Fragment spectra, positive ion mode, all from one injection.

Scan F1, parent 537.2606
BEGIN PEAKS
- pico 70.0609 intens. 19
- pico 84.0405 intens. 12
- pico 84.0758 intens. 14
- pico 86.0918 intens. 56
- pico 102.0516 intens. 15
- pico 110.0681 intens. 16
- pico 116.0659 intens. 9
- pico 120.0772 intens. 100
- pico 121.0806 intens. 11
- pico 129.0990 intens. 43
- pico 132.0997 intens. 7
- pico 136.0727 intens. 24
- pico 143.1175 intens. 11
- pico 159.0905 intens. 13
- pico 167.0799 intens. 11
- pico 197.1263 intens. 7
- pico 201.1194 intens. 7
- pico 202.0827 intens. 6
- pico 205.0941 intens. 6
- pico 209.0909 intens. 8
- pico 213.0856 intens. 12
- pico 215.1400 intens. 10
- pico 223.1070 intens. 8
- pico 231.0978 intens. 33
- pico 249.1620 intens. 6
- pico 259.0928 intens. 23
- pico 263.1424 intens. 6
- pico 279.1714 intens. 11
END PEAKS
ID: C25H37N4O9+; most likely C25H36N4O9 as [M+H]+. No structure assigned. RT 232 s.

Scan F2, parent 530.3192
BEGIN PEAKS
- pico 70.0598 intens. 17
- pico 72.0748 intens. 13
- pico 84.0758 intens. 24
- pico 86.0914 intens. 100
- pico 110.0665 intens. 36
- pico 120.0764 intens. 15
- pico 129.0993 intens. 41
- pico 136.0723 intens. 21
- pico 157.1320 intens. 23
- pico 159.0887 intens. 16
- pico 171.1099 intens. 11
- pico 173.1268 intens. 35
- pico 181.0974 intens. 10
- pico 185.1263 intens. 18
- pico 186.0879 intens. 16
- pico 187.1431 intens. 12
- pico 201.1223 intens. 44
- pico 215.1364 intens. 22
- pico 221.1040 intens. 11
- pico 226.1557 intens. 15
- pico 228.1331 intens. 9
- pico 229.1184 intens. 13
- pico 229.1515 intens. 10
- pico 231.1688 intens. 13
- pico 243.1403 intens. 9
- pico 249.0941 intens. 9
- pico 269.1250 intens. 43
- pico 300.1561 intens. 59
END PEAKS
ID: Tentative composition C24H44N5O8+. This spectrum alone may not be enough to confirm it. RT 232 s.
Peak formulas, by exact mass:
- m/z 181.0974 C9H13N2O2+
- m/z 186.0879 C7H12N3O3+
- m/z 221.1040 C10H13N4O2+
- m/z 226.1557 C11H20N3O2+
- m/z 229.1184 C10H17N2O4+
- m/z 269.1250 C11H17N4O4+
- m/z 300.1561 C13H22N3O5+

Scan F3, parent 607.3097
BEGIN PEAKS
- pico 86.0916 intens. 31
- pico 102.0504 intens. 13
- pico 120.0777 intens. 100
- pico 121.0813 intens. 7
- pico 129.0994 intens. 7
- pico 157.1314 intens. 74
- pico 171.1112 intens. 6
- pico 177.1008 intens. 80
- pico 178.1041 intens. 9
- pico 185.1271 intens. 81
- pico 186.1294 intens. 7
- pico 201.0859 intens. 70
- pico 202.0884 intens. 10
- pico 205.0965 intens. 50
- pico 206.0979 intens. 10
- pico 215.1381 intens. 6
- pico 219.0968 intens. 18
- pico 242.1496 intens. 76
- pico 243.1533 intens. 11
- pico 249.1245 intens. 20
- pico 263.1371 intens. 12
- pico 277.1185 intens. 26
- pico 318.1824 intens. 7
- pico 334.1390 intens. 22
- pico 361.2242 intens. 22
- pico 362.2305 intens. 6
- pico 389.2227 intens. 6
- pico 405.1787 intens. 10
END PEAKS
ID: C28H43N6O9+; most likely C28H42N6O9 as [M+H]+. No structure assigned. RT 233 s.
Ranked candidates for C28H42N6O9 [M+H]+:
- CC(C)CC(NC(=O)C(C)N)C(=O)NCC(=O)NC(Cc1ccccc1)C(=O)NC(CCC(=O)O)C(=O)NC(C)C(=O)O (in silico) 11%
- something else 89%
Peak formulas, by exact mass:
- m/z 177.1008 C8H11N5+•
- m/z 201.0859 C6H11N5O3+•
- m/z 205.0965 C11H13N2O2+
- m/z 219.0968 C8H15N2O5+
- m/z 242.1496 C11H20N3O3+
- m/z 249.1245 C13H17N2O3+
- m/z 318.1824 C17H24N3O3+
- m/z 334.1390 C16H20N3O5+
- m/z 361.2242 C19H29N4O3+

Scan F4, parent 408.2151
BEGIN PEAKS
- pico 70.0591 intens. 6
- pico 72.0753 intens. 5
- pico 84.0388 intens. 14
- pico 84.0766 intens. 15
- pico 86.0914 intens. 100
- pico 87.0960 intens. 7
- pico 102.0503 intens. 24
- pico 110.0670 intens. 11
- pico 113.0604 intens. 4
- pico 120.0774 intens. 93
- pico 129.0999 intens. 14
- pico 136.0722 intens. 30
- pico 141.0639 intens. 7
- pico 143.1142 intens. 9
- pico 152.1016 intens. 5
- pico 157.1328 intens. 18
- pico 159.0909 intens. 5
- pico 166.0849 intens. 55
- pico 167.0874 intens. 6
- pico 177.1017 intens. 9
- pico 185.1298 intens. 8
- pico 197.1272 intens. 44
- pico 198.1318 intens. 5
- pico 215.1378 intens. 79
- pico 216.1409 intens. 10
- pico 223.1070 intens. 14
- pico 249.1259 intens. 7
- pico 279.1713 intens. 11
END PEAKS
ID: C20H30N3O6+; most likely C20H29N3O6 as [M+H]+. No structure assigned. RT 234 s.

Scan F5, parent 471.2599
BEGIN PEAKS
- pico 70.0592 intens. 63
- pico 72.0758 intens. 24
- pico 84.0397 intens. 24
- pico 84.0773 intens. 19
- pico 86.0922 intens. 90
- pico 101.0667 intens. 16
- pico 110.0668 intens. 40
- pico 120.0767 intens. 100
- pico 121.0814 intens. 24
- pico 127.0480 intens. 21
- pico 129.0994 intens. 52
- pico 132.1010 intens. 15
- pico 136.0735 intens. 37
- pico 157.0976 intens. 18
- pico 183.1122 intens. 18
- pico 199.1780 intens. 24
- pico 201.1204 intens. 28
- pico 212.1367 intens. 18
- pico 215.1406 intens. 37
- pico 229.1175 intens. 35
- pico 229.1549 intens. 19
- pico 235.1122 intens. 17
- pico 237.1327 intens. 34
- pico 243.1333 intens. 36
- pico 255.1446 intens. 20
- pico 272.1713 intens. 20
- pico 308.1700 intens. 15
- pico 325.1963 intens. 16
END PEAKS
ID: Small ions: 157.0976 C7H13N2O2+. RT 235 s.

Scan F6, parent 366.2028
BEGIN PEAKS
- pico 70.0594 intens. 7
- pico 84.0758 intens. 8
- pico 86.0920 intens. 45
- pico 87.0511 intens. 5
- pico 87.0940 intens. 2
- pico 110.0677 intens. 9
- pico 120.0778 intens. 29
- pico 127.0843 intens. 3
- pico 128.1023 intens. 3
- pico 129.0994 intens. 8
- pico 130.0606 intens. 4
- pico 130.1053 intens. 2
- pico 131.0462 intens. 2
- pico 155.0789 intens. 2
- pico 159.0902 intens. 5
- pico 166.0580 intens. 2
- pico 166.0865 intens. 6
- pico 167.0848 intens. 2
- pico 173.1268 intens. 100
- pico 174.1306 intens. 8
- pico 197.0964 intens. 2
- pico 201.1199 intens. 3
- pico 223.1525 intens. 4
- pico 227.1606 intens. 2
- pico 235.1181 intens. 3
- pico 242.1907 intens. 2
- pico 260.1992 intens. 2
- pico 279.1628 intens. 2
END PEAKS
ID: Ion formula C18H28N3O5+; adduct and structure open. This scan alone may not settle the call. RT 235 s.

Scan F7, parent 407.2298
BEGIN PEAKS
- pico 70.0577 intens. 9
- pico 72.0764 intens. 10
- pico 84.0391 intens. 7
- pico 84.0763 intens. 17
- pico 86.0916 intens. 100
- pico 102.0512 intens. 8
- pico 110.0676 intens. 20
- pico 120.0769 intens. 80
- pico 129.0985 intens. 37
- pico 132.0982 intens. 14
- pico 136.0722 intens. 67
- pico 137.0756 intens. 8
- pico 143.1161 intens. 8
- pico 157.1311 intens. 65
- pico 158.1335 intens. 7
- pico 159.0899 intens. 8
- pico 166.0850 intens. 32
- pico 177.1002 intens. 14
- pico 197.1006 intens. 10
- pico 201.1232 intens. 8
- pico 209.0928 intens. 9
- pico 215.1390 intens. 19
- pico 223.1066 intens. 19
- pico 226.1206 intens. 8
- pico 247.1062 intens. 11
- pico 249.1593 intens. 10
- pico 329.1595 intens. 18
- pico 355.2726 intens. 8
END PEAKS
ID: C20H31N4O5+; most likely C20H30N4O5 as [M+H]+. No structure assigned. RT 235 s.

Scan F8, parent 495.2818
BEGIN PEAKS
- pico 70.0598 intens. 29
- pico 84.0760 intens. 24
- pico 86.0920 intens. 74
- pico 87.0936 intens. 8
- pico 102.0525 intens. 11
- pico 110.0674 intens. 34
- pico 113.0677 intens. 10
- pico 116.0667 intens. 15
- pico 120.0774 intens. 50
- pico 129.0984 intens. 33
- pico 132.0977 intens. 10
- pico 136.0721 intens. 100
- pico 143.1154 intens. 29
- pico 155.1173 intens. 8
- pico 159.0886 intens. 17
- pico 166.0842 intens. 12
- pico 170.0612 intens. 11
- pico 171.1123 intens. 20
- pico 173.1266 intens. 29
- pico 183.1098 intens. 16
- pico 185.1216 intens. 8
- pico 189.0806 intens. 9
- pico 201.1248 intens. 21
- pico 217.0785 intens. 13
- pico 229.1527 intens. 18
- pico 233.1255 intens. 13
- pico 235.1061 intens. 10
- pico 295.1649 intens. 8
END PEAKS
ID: Tentative composition C22H40N4NaO7+. This ion alone may not settle the call. RT 238 s.

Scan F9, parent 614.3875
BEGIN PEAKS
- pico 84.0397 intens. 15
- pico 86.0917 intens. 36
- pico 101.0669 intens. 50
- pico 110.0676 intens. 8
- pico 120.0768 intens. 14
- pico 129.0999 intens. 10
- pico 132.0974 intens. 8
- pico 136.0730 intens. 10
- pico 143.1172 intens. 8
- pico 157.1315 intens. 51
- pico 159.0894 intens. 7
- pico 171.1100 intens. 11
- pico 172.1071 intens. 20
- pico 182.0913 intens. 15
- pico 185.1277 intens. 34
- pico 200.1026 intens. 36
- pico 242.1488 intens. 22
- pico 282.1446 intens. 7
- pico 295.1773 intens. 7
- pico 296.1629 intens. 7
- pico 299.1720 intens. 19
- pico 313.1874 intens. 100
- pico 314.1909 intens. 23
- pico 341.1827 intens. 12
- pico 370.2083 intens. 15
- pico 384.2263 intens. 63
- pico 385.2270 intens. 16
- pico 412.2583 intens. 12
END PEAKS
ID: [M+H]+ of C28H51N7O8; a weak lead is CCC(C)C(NC(=O)C(NC(=O)C(C)NC(=O)C(C)N)C(C)C)C(=O)NC(CCC(N)=O)C(=O)NC(CC(C)C)C(=O)O or something close to it. Class: Carboxylic acids and derivatives. RT 239 s.
Peak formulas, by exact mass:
- m/z 143.1172 C7H15N2O+
- m/z 182.0913 C6H10N6O+•
- m/z 185.1277 C9H17N2O2+
- m/z 200.1026 C8H14N3O3+
- m/z 242.1488 C9H18N6O2+•
- m/z 282.1446 C13H20N3O4+
- m/z 295.1773 C14H23N4O3+
- m/z 296.1629 C15H18N7+
- m/z 299.1720 C13H23N4O4+
- m/z 341.1827 C15H25N4O5+
- m/z 370.2083 C16H28N5O5+
- m/z 412.2583 C21H36N2O6+•

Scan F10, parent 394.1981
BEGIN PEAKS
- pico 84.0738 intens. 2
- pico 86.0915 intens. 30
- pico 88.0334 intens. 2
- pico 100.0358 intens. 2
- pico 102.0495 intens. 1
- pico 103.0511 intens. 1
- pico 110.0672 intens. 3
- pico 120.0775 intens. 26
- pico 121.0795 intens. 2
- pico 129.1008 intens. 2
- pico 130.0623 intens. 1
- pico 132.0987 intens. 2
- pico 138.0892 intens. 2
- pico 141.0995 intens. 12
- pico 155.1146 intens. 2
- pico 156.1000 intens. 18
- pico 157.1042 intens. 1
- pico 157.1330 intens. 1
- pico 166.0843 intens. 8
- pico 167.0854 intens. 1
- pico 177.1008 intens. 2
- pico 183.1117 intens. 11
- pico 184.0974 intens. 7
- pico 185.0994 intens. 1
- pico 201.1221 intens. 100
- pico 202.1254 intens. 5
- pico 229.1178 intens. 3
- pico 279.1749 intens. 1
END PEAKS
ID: Ion formula C19H28N3O6+; adduct and structure open. This scan alone may not settle the call. RT 240 s.

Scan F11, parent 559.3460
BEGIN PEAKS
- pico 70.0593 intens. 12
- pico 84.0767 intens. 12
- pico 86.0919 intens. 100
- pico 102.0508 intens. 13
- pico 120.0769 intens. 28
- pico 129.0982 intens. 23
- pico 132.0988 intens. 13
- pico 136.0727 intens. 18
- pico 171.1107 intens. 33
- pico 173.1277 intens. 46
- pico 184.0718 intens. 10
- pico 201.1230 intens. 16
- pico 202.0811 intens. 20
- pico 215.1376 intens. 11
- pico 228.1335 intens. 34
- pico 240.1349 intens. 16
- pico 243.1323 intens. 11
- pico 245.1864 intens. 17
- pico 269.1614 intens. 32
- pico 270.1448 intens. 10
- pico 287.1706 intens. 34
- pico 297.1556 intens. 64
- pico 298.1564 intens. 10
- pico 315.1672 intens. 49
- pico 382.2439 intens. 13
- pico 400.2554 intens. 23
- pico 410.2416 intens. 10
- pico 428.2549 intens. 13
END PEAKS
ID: C25H47N6O8+; most likely C25H46N6O8 as [M+H]+. No structure assigned. Class: Carboxylic acids and derivatives. RT 240 s.
Peak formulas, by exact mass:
- m/z 173.1277 C8H17N2O2+
- m/z 184.0718 C7H10N3O3+
- m/z 228.1335 C10H18N3O3+
- m/z 240.1349 C11H18N3O3+
- m/z 243.1323 C9H17N5O3+•
- m/z 245.1864 C12H25N2O3+
- m/z 269.1614 C12H21N4O3+
- m/z 270.1448 C12H20N3O4+
- m/z 287.1706 C12H23N4O4+
- m/z 315.1672 C13H23N4O5+
- m/z 400.2554 C18H34N5O5+
- m/z 428.2549 C24H34N3O4+

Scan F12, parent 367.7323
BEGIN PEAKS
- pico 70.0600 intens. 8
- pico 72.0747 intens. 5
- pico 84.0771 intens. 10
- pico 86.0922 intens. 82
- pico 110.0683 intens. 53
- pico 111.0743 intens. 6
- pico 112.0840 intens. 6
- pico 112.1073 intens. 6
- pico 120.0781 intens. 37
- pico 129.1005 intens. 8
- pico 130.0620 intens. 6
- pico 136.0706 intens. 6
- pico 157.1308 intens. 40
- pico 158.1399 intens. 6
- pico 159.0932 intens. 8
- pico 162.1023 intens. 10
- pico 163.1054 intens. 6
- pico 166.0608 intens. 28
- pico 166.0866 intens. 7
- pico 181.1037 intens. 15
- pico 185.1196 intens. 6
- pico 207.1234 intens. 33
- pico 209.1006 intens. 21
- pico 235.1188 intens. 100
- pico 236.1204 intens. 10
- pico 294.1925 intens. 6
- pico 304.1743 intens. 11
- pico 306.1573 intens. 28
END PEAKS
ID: Small ions: 162.1023 C9H12N3+, 158.1399 C6H16N5+. RT 242 s.

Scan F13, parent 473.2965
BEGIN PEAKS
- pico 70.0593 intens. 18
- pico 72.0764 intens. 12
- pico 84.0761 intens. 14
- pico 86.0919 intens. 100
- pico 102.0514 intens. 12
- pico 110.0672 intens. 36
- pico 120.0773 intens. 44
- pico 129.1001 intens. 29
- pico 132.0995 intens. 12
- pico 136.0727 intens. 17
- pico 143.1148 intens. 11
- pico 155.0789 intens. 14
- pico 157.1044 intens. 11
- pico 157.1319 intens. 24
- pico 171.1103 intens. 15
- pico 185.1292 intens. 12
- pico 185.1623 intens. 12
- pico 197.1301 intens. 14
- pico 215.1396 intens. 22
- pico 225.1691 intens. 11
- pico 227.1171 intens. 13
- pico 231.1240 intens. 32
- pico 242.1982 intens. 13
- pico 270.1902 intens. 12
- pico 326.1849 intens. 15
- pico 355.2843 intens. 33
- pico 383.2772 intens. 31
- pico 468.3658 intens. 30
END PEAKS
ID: Ion formula C22H41N4O7+; adduct and structure open. This scan alone may not settle the call. RT 242 s.

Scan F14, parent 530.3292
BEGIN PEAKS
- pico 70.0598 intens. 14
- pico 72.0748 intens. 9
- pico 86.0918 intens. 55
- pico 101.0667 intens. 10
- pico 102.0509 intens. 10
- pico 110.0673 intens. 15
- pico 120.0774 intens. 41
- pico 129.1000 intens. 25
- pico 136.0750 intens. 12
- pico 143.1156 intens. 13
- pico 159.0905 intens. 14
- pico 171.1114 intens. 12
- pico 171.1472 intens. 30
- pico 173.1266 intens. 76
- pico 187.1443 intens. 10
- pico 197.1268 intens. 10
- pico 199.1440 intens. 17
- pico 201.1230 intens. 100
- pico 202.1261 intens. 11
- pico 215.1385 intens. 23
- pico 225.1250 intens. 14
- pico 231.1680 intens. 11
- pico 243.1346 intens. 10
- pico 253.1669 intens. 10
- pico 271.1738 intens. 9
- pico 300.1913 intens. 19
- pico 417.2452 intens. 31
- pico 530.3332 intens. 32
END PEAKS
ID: C23H44N7O7+; most likely C23H43N7O7 as [M+H]+. No structure assigned. This scan alone may not settle the call. RT 245 s.
Peak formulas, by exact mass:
- m/z 187.1443 C9H19N2O2+
- m/z 197.1268 C8H15N5O+•
- m/z 199.1440 C10H19N2O2+
- m/z 225.1250 C14H15N3+•
- m/z 253.1669 C12H21N4O2+
- m/z 271.1738 C7H23N6O5+
- m/z 300.1913 C14H26N3O4+
- m/z 417.2452 C17H33N6O6+
- m/z 530.3332 precursor

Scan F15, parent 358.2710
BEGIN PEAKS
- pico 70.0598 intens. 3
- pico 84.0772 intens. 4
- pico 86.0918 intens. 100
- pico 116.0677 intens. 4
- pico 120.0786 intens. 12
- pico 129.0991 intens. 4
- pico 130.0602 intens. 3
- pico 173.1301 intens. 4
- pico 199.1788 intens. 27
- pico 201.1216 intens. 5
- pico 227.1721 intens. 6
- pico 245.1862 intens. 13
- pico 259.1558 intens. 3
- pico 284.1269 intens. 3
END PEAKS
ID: Tentative composition C18H36N3O4+. This spectrum alone may not be enough to confirm it. Some main peaks are unassigned, so the spectrum may be mixed. RT 245 s.

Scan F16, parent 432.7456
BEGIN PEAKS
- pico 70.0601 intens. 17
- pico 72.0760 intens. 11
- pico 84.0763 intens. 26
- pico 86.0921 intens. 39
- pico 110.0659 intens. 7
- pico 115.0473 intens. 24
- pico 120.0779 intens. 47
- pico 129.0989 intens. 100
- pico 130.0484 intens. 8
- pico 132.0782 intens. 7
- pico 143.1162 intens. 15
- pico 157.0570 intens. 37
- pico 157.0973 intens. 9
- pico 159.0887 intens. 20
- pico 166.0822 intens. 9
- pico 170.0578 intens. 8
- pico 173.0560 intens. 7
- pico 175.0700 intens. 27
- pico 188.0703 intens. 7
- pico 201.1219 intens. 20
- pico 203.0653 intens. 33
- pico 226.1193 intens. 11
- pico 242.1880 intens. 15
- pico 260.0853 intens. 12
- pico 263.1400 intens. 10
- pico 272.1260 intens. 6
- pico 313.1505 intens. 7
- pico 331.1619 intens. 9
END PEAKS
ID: Small ions: 173.0560 C6H9N2O4+, 157.0973 C7H13N2O2+. RT 246 s.

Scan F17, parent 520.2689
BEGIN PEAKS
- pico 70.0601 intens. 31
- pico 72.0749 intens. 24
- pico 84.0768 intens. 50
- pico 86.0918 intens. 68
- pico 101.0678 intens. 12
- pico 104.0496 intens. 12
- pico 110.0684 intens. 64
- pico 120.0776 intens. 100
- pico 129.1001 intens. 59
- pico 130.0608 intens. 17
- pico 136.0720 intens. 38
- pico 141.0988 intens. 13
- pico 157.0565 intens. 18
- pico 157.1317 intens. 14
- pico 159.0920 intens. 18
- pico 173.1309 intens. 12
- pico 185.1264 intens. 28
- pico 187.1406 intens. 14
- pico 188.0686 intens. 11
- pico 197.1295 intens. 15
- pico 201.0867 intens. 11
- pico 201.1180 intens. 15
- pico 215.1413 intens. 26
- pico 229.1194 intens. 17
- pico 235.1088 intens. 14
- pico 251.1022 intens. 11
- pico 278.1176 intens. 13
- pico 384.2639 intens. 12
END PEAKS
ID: Small ions: 159.0920 C10H11N2+, 104.0496 C7H6N+. RT 246 s.

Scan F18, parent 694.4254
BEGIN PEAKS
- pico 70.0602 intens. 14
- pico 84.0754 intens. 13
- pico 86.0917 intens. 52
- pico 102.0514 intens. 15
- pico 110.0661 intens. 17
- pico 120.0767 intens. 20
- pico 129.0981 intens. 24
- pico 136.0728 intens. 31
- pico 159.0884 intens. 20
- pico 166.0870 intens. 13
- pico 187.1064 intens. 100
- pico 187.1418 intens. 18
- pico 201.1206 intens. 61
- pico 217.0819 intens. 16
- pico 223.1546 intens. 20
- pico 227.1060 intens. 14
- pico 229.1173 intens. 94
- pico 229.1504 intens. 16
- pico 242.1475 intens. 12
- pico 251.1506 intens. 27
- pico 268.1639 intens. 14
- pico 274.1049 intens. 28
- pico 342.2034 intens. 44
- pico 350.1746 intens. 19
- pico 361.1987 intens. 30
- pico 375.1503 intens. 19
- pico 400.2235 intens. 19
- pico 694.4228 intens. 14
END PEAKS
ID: C32H56N9O8+; most likely C32H55N9O8 as [M+H]+. No structure assigned. This scan alone may not settle the call. RT 246 s.
Peak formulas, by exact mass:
- m/z 159.0884 C5H11N4O2+
- m/z 166.0870 C9H12NO2+
- m/z 217.0819 C8H13N2O5+
- m/z 227.1060 C15H15O2+
- m/z 251.1506 C12H19N4O2+
- m/z 268.1639 C9H18N9O+
- m/z 274.1049 C11H12N7O2+
- m/z 400.2235 C22H30N3O4+
- m/z 694.4228 precursor

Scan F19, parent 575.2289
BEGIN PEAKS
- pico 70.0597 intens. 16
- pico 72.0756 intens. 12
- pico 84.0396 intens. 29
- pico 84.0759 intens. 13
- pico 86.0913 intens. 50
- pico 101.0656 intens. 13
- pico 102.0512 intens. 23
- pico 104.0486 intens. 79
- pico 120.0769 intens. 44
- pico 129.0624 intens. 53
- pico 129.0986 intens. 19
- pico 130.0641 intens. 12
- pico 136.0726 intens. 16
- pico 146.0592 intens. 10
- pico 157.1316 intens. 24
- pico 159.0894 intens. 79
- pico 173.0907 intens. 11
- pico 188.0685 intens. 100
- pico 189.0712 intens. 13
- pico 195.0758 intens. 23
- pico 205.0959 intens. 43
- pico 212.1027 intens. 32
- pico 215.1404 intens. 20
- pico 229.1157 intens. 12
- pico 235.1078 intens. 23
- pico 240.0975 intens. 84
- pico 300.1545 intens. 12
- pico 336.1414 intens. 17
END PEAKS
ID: C26H35N6O7S+; most likely C26H34N6O7S as [M+H]+. No structure assigned. RT 247 s.
Ranked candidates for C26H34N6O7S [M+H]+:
- CSCCC(NC(=O)C(CCC(N)=O)NC(=O)C1CCC(=O)N1)C(=O)NC(Cc1c[nH]c2ccccc12)C(=O)O (in silico) 16%
- something else 84%
Peak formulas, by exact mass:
- m/z 104.0486 C7H6N+
- m/z 195.0758 C9H11N2O3+
- m/z 205.0959 C9H11N5O+•
- m/z 212.1027 C9H14N3O3+
- m/z 235.1078 C12H15N2O3+
- m/z 240.0975 C10H14N3O4+
- m/z 336.1414 C21H22NOS+

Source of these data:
Source: Homo sapiens
MS platform: maXis
Preparation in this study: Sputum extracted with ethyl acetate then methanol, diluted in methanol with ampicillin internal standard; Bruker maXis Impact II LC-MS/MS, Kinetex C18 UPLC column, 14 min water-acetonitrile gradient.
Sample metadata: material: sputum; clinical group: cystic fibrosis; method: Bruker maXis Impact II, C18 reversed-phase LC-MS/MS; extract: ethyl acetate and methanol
Title: Longitudinal CF Sputum Samples
